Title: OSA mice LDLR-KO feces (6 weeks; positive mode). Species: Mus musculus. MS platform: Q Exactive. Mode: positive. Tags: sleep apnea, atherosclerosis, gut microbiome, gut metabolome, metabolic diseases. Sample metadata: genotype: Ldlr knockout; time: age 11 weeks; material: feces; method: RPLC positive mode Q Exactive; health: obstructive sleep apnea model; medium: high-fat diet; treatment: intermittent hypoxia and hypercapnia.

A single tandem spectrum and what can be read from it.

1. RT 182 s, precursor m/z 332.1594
    332.1597 (100) "C17H22N3O4+ precursor"
    130.0652 (14) "C9H8N+"
    255.1125 (11) "C15H15N2O2+"
    315.1998 (9)
    314.1490 (9) "C17H20N3O3+"
    209.1047 (9) "C11H15NO3+•"
    269.1895 (8)
    251.1792 (6)
    297.1848 (6)
    210.1152 (6) "C14H14N2+•"
    301.1222 (5)
    215.1793 (5)
    95.0855 (5) "C7H11+"
    107.0856 (5) "C8H11+"
    267.1736 (5)
    287.1995 (5)
    81.0699 (4) "C6H9+"
    133.1014 (4) "C10H13+"
    147.0803 (4) "C10H11O+"
    121.1013 (4) "C9H13+"
    211.1480 (3) "C16H19+"
    109.1012 (3) "C8H13+"
    145.1012 (3) "C11H13+"
    159.1167 (3) "C12H15+"
    288.1745 (3)
    180.1021 (3) "C10H14NO2+"
    147.1169 (3) "C11H15+"
    144.0809 (3) "C10H10N+"
Assignment: C17H22N3O4+; most likely C17H21N3O4 as [M+H]+. No structure assigned. A better scan would help confirm this. (p = 0.77).
Structure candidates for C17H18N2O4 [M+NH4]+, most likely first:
- 15% DMCM, CCc1c(C(=O)OC)ncc2[nH]c3cc(OC)c(OC)cc3c12
- 85% none of these
